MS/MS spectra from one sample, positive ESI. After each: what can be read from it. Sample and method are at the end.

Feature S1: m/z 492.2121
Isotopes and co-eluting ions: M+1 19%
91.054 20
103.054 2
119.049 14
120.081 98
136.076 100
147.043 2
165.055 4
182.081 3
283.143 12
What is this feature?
Tentatively Phe-Tyr-Tyr, NC(Cc1ccccc1)C(=O)NC(Cc1ccc(O)cc1)C(=O)NC(Cc1ccc(O)cc1)C(=O)O or a related isomer (C27H29N3O6, [M+H]+). Class: Polypeptides. (p = 0.53). Retention 5.0 min. Energy setting: 50.
Fragment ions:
  283.143 = C17H19N2O2+
  136.076 = C8H10NO+
  120.081 = C8H10N+
  119.049 = C8H7O+
  91.054 = C7H7+
Structure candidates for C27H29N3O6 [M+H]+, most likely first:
  0.26 Tyr-Phe-Tyr, NC(Cc1ccc(O)cc1)C(=O)NC(Cc1ccccc1)C(=O)NC(Cc1ccc(O)cc1)C(=O)O
  0.19 Phe-Tyr-Tyr, NC(Cc1ccccc1)C(=O)NC(Cc1ccc(O)cc1)C(=O)NC(Cc1ccc(O)cc1)C(=O)O
  0.55 something else

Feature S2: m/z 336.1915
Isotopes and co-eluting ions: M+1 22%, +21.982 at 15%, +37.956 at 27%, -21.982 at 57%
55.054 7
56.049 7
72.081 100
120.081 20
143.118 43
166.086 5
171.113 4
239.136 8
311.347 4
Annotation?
Likely formula C17H25N3O4 ([M+H]+, ion C17H26N3O4+). Class: Polypeptides. (p = 1.00). Retention 5.0 min. Energy setting: 50.
Fragment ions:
  171.113 = C8H15N2O2+
  166.086 = C9H12NO2+
  143.118 = C7H15N2O+
  120.081 = C8H10N+
  72.081 = C4H10N+
  56.049 = C3H6N+
  55.054 = C4H7+
Structure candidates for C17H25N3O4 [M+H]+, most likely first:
  0.24 Ala-Val-Phe, CC(N)C(=O)NC(C(=O)NC(Cc1ccccc1)C(=O)O)C(C)C
  0.22 Val-Ala-Phe, CC(NC(=O)C(N)C(C)C)C(=O)NC(Cc1ccccc1)C(=O)O
  0.54 something else

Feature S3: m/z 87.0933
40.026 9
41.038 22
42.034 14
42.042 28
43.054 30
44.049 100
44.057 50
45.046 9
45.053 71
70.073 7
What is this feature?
The ion at 44.049 would be the monomer if this is a proton-bound dimer. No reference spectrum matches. Formula: undetermined. By mass alone: 44.049 C2H6N+, 43.054 C3H7+, 42.034 C2H4N+, 41.038 C3H5+. The spectrum may be mixed. Retention 5.0 min. Energy setting: 50.

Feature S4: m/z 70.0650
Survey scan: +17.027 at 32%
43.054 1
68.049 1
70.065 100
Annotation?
The ion is C4H8N+. (p = 0.99). Retention 5.0 min. Energy setting: 50.
Fragment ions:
  70.065 = C4H8N+ precursor
  43.054 = C3H7+

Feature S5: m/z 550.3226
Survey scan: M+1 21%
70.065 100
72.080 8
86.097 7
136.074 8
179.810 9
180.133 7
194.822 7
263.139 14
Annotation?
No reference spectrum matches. Formula: undetermined. By mass alone: 86.097 C5H12N+, 72.080 C4H10N+, 70.065 C4H8N+. Commonly read as 70.065 (proline immonium), though other structures fit. Retention 5.0 min. Energy setting: 50.

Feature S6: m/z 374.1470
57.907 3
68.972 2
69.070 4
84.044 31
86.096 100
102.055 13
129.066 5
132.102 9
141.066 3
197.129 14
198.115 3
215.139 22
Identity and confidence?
Tentatively Val-Phe-Ala, CC(NC(=O)C(Cc1ccccc1)NC(=O)C(N)C(C)C)C(=O)O or a related isomer (C17H25N3O4, [M+K]+). Class: Polypeptides. This ion alone may not settle the call. (p = 0.51) The spectrum may be mixed. Retention 5.0 min. Energy setting: 50.
Fragment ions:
  215.139 = C10H19N2O3+
  197.129 = C10H17N2O2+
  132.102 = C6H14NO2+
  129.066 = C5H9N2O2+
  102.055 = C4H8NO2+
  86.096 = C5H12N+
  84.044 = C4H6NO+
  69.070 = C5H9+

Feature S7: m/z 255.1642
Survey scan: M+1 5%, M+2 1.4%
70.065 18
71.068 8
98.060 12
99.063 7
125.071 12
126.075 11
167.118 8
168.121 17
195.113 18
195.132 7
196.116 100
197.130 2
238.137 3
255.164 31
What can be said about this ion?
The ion is C11H20N5O2+. What was isolated is the M+1 isotope of that ion. Retention 5.0 min. Energy setting: 50.

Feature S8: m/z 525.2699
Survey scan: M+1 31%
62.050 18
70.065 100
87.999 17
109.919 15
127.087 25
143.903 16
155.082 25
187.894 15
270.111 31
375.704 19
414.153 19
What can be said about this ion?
Tentative composition C28H37N4O6+. (p = 0.73). Retention 5.0 min. Energy setting: 50.
Fragment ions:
  414.153 = C20H22N4O6+•
  270.111 = C16H16NO3+
  155.082 = C7H11N2O2+
  127.087 = C6H11N2O+
  70.065 = C4H8N+

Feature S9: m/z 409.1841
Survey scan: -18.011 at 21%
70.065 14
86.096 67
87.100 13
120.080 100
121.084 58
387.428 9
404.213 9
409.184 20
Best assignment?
Likely formula C17H30N4O5 ([M+K]+, ion C17H30KN4O5+). Class: Polypeptides. This ion alone may not settle the call. (p = 0.88). Retention 5.0 min. Energy setting: 50.
Fragment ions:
  409.184 = C17H30KN4O5+ precursor
  120.080 = C8H10N+
  86.096 = C5H12N+
  70.065 = C4H8N+

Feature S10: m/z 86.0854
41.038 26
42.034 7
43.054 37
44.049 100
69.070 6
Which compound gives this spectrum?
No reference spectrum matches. Formula: undetermined. By mass alone: 44.049 C2H6N+, 43.054 C3H7+, 42.034 C2H4N+, 41.038 C3H5+. The spectrum may be mixed. Retention 5.0 min. Energy setting: 50.

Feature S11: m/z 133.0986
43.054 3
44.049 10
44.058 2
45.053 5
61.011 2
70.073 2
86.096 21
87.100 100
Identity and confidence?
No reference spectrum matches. Formula: undetermined. By mass alone: 86.096 C5H12N+, 44.049 C2H6N+. Commonly read as 86.096 (leucine or isoleucine immonium), though other structures fit. The spectrum may be mixed. Retention 5.0 min. Energy setting: 50.

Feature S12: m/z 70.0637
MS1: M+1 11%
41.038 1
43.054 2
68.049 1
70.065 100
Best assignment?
Tentative composition C4H8N+. (p = 0.88). Retention 5.0 min. Energy setting: 50.
Fragment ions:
  70.065 = C4H8N+ precursor
  43.054 = C3H7+
  41.038 = C3H5+

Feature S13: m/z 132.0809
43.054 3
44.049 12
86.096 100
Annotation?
Tentative composition C9H10N+. May be an in-source fragment. Much of the strong signal is not assigned to this ion. The spectrum may be mixed. Retention 5.0 min. Energy setting: 50.

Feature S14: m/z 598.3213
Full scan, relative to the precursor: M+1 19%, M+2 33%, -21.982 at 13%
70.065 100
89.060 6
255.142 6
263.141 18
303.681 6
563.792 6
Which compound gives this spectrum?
Tentative composition C29H45N5NaO7+. This ion alone may not settle the call. (p = 0.62). Retention 5.0 min. Energy setting: 50.
Fragment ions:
  263.141 = C17H20NaO+
  255.142 = C9H20N4NaO3+
  70.065 = C4H8N+

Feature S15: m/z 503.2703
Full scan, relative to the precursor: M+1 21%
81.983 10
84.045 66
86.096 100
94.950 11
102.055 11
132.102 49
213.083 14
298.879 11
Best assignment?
Tentative composition C22H39N4O9+. (p = 0.74). Retention 5.0 min. Energy setting: 50.
Fragment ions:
  213.083 = C4H13N4O6+
  132.102 = C6H14NO2+
  102.055 = C4H8NO2+
  86.096 = C5H12N+
  84.045 = C4H6NO+

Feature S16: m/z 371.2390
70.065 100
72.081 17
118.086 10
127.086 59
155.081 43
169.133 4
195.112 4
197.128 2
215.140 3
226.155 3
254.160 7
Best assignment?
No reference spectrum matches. Formula: undetermined. By mass alone: 155.081 C7H11N2O2+, 127.086 C6H11N2O+, 118.086 C5H12NO2+, 72.081 C4H10N+, 70.065 C4H8N+. Commonly read as 70.065 (proline immonium), though other structures fit. The spectrum may be mixed. Retention 5.1 min. Energy setting: 50.

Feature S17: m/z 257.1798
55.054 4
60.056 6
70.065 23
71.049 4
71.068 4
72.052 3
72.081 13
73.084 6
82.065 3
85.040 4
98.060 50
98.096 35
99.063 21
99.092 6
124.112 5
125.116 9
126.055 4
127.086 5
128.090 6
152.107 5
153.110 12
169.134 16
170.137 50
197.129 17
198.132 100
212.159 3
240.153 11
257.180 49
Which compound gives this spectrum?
The ion is C11H22N5O2+. What was isolated is the M+1 isotope of that ion. Retention 5.1 min. Energy setting: 50.

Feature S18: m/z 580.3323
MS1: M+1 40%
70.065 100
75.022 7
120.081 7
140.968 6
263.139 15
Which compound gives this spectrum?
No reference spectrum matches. Formula: undetermined. By mass alone: 120.081 C8H10N+, 70.065 C4H8N+. Commonly read as 70.065 (proline immonium), though other structures fit. Retention 5.0 min. Energy setting: 50.

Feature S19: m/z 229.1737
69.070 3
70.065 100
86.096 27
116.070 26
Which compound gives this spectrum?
The ion is C11H22N3O2+. What was isolated is the M+1 isotope of that ion. (p = 0.96) The spectrum may be mixed. Retention 5.0 min. Energy setting: 50.

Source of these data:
Organism: Escherichia coli
Mass spectrometer: Thermo Orbitrap Exploris 240
Time: 0 h
Dose: 4x MIC
Material: culture supernatant
Strain: clinical isolate
Title: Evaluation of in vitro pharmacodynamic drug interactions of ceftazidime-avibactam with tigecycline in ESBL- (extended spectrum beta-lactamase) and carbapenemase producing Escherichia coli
